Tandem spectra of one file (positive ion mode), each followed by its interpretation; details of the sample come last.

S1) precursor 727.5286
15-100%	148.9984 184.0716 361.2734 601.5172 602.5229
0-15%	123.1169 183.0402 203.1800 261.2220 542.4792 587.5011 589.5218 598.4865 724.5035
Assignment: By mass alone: 123.1169 C9H15+. Elutes at 9.5 min.

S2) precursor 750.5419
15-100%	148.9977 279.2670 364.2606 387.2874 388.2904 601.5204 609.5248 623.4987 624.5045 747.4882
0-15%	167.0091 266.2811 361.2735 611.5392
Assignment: Candidate ion formulas, none certain: C41H78NNaO7P+ (score 0.09, explains 81%). Mass differences fit C2H8NO4P to 609.5248. Elutes at 9.7 min.

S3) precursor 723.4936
15-100%	148.9980 [C2H7NaO4P+] 467.2529 [C23H41NaO6P+] 573.4881 575.4991 595.4757 596.4736 597.4822 601.5172 [C37H70NaO4+ loss of C2H3O4P] 721.4763 723.4932 [precursor]
0-15%	167.0076 [C2H9NaO5P+] 574.4784 598.4867 599.4952
Assignment: Tentatively CCCCCC=CCC=CCCCCCCCC(=O)OCC(COP(=O)(O)OCC)OC(=O)CCCCCCCCCCCCCCC or a related isomer (C39H73O8P, [M+Na]+). Likely class: Glycerophospholipids. Elutes at 10.1 min.
Candidates for C39H73O8P [M+Na]+, with the chance of each: 1-palmitoyl-2-linoleoyl-glycero-3-phosphoethanol, CCCCCC=CCC=CCCCCCCCC(=O)OC(COC(=O)CCCCCCCCCCCCCCC)COP(=O)(O)OCC: 0.30; CCCCCC=CCC=CCCCCCCCC(=O)OCC(COP(=O)(O)OCC)OC(=O)CCCCCCCCCCCCCCC: 0.20; CCCCCC=CCC=CCCCCCCCC(=O)OC(COC(=O)C(C)CCCCCCCCCCCCC)COP(=O)(O)OCC: 0.04; other: 0.46

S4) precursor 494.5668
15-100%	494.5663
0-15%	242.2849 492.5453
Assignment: Best ion formula, uncertain: C34H72N+. This scan alone may not settle the call. Elutes at 10.8 min.

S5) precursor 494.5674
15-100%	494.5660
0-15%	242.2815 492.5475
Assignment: The ion is C34H72N+. This scan alone may not settle the call. Elutes at 11.3 min.

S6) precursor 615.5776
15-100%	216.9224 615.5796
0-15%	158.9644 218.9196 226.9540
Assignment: Likely inorganic or metal-containing ion. This scan alone may not settle the call. Elutes at 12.1 min.

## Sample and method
Source given for the study: food metagenome
Acquired on: maXis
Study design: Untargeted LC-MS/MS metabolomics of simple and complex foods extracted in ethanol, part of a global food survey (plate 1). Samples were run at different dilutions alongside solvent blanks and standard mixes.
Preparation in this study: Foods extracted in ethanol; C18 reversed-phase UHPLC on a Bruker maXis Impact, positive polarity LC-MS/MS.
Dose: 10x dilution
Material: food
Extract: ethanol
Method: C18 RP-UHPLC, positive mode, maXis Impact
Dataset: FOOD Project - Plate 1
Accession: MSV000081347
